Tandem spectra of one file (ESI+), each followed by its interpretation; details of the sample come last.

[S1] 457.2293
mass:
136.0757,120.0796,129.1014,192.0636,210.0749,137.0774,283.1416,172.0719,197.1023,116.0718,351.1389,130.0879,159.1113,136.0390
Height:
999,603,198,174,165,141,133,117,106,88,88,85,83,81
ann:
C8H10NO+,C8H10N+,C6H13N2O+,C10H10NO3+,C10H12NO4+,-,C17H19N2O2+,-,C7H17O6+,C5H10NO2+,-,-,C7H15N2O2+,C7H6NO2+
Best ion formula, uncertain: C25H33N2O6+. This ion alone may not settle the call. It comes off at 3.1 min.

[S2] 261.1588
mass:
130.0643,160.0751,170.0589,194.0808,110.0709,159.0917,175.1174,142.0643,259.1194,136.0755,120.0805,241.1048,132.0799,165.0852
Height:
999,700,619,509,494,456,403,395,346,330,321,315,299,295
Best ion formula, uncertain: C15H21N2O2+. Some main peaks are unassigned, so the spectrum may be mixed. It comes off at 3.1 min.

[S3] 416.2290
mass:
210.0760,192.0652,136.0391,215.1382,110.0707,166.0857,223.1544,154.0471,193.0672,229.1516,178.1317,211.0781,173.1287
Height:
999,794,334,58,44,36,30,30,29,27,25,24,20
No confident formula. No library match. It comes off at 3.1 min.

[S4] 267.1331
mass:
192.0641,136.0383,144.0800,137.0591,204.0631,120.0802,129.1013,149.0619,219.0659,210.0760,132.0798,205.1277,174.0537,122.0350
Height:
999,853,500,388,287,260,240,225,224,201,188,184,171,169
Tentative formulas, best first: C13H19N2O4+ (score 0.32, explains 87%). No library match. It comes off at 3.2 min.

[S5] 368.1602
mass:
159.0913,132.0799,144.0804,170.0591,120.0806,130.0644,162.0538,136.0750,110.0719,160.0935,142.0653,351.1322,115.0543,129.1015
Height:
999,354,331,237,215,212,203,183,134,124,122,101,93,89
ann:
C10H11N2+,C9H10N+,C10H10N+,C11H8NO+,C8H10N+,C9H8N+,C9H8NO2+,C8H10NO+,C5H8N3+,-,C10H8N+,C20H19N2O4+ loss of NH3,C9H7+,C6H13N2O+
[M+H]+ of C20H21N3O4; a weak lead is Tryptophyltyrosine, NC(Cc1c[nH]c2ccccc12)C(=O)NC(Cc1ccc(O)cc1)C(=O)O or something close to it. Class: Carboxylic acids and derivatives. It comes off at 3.3 min.
Candidates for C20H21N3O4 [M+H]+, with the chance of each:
Tryptophyltyrosine, NC(Cc1c[nH]c2ccccc12)C(=O)NC(Cc1ccc(O)cc1)C(=O)O: 66%
YW dipeptide, NC(Cc1ccc(O)cc1)C(=O)NC(Cc1c[nH]c2ccccc12)C(=O)O: 4%
none of these: 30%

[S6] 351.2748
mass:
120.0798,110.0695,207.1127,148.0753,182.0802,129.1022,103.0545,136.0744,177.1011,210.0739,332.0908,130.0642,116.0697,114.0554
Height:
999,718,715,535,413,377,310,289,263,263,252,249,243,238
By mass alone: 116.0697 C5H10NO2+, 114.0554 C5H8NO2+. Tentative formulas, best first: C19H35N4O2+ (score 0.16, explains 83%). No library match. It comes off at 3.3 min.

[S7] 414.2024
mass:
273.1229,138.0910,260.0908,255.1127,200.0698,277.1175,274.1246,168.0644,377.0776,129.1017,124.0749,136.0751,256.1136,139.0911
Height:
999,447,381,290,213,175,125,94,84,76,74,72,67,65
Tentative formulas, best first: C22H28N3O5+ (score 0.17, explains 90%). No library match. It comes off at 3.5 min.

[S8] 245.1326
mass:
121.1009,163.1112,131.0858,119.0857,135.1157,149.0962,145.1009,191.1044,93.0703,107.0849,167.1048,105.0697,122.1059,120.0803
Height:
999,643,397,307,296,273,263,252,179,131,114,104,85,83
By mass alone: 119.0857 C9H11+, 93.0703 C7H9+. Tentative formulas, best first: C11H21N2O2S+ (score 0.41, explains 85%). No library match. It comes off at 3.5 min.

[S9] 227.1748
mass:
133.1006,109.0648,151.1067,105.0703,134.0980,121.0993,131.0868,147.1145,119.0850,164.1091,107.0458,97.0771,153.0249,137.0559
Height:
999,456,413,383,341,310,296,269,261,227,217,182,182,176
By mass alone: 97.0771 C5H9N2+. No confident formula. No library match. It comes off at 3.5 min.

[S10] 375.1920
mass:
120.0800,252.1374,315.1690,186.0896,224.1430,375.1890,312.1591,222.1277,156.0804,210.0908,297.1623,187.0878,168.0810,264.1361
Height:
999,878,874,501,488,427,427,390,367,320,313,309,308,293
Mass differences fit C2H4O2 to 315.1690. Tentative formulas, best first: C20H27N2O5+ (score 0.35, explains 96%). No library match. It comes off at 3.6 min.

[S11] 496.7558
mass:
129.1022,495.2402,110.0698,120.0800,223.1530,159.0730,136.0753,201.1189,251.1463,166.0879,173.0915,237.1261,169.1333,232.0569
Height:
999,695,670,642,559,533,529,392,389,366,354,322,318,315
No confident formula. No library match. It comes off at 3.6 min.

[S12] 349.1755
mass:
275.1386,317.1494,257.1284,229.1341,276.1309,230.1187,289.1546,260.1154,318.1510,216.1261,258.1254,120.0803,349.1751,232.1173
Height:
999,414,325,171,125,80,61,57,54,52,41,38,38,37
Mass differences fit CH4O to 317.1494. Tentative formulas, best first: C18H25N2O5+ (score 0.70, explains 90%); C15H29N2O5S+ (score 0.10, explains 100%). Top candidate: [M+H]+ of C18H24N2O5. If C18H25N2O5+: fragments: 317.1494 C17H21N2O4+, 289.1546 C16H21N2O3+, 275.1386 C15H19N2O3+, 257.1284 C15H17N2O2+, 230.1187 C14H16NO2+, 229.1341 C14H17N2O+. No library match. It comes off at 3.8 min.

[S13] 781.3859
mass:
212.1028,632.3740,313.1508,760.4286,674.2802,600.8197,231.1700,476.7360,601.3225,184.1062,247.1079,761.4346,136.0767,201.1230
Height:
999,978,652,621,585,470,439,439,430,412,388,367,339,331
Mass differences fit C6H12O6 to 601.3225. No confident formula. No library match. It comes off at 3.8 min.

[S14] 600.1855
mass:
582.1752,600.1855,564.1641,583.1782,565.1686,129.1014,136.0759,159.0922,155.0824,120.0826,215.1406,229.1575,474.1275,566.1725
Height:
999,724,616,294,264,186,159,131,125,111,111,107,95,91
Mass differences fit H2O to 582.1752, 2 H2O to 564.1641. Tentative formulas, best first: C25H34N3O12S+ (score 0.28, explains 96%). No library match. It comes off at 3.9 min.

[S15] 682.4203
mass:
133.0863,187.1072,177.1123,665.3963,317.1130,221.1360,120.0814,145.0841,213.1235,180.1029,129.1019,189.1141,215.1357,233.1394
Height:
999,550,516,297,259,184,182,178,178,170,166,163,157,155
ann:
C6H13O3+,-,C8H17O4+,C29H61O16+ loss of NH3,C21H17O3+,C10H21O5+,-,C7H13O3+,-,C10H14NO2+,-,-,-,C11H21O5+
Likely formula C29H60O16 ([M+NH4]+, ion C29H64NO16+). This scan alone may not settle the call. It comes off at 4.0 min.

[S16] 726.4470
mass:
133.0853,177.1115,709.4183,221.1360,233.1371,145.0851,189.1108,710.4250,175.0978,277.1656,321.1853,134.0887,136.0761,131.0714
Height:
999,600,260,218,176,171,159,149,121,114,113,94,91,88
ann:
C6H13O3+,C8H17O4+,C31H65O17+ loss of NH3,C10H21O5+,C11H21O5+,C7H13O3+,C9H17O4+,-,C8H15O4+,C13H25O6+,C22H25O2+,-,-,C6H11O3+
Best ion formula, uncertain: C31H68NO17+. This ion alone may not settle the call. It comes off at 4.1 min.

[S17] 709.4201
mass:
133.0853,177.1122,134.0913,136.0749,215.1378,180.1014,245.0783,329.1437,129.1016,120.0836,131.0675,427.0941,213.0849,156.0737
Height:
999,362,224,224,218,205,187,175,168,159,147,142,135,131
No confident formula. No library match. It comes off at 4.1 min.

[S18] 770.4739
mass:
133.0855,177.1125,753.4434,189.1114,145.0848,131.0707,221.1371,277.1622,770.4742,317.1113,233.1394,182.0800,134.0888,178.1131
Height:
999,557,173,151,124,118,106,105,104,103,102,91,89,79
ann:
C6H13O3+,C8H17O4+,C33H69O18+ loss of NH3,C9H17O4+,C7H13O3+,C6H11O3+,C10H21O5+,C13H25O6+,precursor,-,C11H21O5+,C9H12NO3+,-,-
Best ion formula, uncertain: C33H72NO18+. It comes off at 4.2 min.

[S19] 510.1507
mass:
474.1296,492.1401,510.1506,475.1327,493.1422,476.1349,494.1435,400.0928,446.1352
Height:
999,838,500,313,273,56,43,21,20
Mass differences fit H2O to 492.1401, 2 H2O to 474.1296. Tentative formulas, best first: C25H24N3O9+ (score 0.14, explains 91%). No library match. It comes off at 4.3 min.

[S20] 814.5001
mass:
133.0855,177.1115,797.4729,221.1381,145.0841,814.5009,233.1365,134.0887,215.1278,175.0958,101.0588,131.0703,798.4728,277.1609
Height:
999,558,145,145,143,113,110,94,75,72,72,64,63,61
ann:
C6H13O3+,C8H17O4+,C35H73O19+ loss of NH3,C10H21O5+,C7H13O3+,precursor,C11H21O5+,-,C11H19O4+,C8H15O4+,C5H9O2+,C6H11O3+,C34H72NO19+ loss of CH4,-
Best ion formula, uncertain: C35H76NO19+. It comes off at 4.3 min.

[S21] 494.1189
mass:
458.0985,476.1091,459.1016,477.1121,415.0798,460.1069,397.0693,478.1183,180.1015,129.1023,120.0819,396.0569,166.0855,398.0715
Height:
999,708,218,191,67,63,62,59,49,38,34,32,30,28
Mass differences fit H2O to 476.1091, 2 H2O to 458.0985. Tentative formulas, best first: C24H20N3O9+ (score 0.40, explains 93%); C22H21N3NaO9+ (score 0.09, explains 97%). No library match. It comes off at 4.3 min.

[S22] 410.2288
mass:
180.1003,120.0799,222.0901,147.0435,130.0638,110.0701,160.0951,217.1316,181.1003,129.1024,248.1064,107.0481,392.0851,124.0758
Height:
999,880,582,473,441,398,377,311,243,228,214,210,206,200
Tentative formulas, best first: C20H32N3O6+ (score 0.11, explains 92%). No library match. It comes off at 4.4 min.

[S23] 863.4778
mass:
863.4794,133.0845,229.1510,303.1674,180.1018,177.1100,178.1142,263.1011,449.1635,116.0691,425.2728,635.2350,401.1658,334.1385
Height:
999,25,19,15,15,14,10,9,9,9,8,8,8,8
By mass alone: 116.0691 C5H10NO2+. No confident formula. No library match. It comes off at 4.4 min.

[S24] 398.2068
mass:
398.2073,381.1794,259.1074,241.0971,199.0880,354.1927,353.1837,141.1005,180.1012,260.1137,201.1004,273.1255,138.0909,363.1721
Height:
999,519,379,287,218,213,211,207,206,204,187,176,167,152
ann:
precursor,C22H25N2O4+ loss of NH3,C14H15N2O3+,C14H13N2O2+,C12H11N2O+,-,C21H25N2O3+ loss of CH3NO,C7H13N2O+,C10H14NO2+,-,C12H13N2O+,-,C8H12NO+,C22H23N2O3+ loss of H2O + NH3
Likely formula C22H27N3O4 ([M+H]+, ion C22H28N3O4+). Class: Tetrapyrroles and derivatives. It comes off at 4.5 min.

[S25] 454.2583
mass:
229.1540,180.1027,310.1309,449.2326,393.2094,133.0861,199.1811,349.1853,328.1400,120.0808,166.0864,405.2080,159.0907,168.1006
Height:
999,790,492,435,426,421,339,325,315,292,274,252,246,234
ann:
-,-,C15H20NO6+,-,C22H30FO5+ loss of C2H7NO,-,-,-,-,-,-,C23H30FO5+ loss of CH7NO,-,-
Best ion formula, uncertain: C24H37FNO6+. This scan alone may not settle the call. It comes off at 4.5 min.

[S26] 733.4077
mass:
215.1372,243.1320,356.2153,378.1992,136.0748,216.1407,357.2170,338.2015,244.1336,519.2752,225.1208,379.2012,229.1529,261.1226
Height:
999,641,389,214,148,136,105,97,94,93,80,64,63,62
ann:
C10H19N2O3+,-,-,-,C8H10NO+,-,-,C12H28N5O6+,-,-,-,-,C11H21N2O3+,C14H17N2O3+
Likely formula C36H56N6O10 ([M+H]+, ion C36H57N6O10+). Class: Polypeptides. It comes off at 4.6 min.

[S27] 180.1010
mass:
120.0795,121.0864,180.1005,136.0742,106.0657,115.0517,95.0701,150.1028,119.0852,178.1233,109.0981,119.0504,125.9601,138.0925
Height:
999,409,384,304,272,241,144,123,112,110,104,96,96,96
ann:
C8H10N+ loss of C2H4O2,-,precursor,C8H10NO+ loss of C2H4O,C7H8N+ loss of C3H6O2,-,-,-,C9H11+ loss of CH3NO2,-,-,C8H7O+ loss of C2H7NO,-,C8H12NO+ loss of C2H2O
Likely formula C10H13NO2 ([M+H]+, ion C10H14NO2+). It comes off at 4.6 min.

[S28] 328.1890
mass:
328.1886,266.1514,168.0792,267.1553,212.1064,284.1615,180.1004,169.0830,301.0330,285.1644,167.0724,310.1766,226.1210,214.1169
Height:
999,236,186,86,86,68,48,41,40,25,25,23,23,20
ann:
precursor,C18H20NO+ loss of C2H6O2,C12H10N+,-,C14H14NO+,C18H22NO2+ loss of C2H4O,C10H14NO2+,-,-,-,-,C20H24NO2+ loss of H2O,C15H16NO+,-
Best ion formula, uncertain: C20H26NO3+. This scan alone may not settle the call. It comes off at 4.6 min.

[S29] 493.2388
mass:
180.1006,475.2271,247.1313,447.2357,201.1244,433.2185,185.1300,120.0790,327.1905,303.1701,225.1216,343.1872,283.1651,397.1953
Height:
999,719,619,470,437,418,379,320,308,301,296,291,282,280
Mass differences fit H2O to 475.2271, CH2O2 to 447.2357, C2H4O2 to 433.2185. Tentative formulas, best first: C21H37N2O11+ (score 0.64, explains 96%); C28H33N2O6+ (score 0.15, explains 100%). Top candidate: [M+H]+ of C21H36N2O11. If C21H37N2O11+: fragments: 475.2271 C21H35N2O10+, 447.2357 C20H35N2O9+, 433.2185 C19H33N2O9+, 397.1953 C19H29N2O7+, 343.1872 C16H27N2O6+, 327.1905 C16H27N2O5+, 283.1651 C14H23N2O4+, 247.1313 C15H19O3+, 225.1216 C11H17N2O3+, 201.1244 C9H17N2O3+, 180.1006 C10H14NO2+, 120.0790 C8H10N+. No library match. It comes off at 4.9 min.

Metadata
The study covers: Homo sapiens, Rattus norvegicus
Instrument: maXis
Preparation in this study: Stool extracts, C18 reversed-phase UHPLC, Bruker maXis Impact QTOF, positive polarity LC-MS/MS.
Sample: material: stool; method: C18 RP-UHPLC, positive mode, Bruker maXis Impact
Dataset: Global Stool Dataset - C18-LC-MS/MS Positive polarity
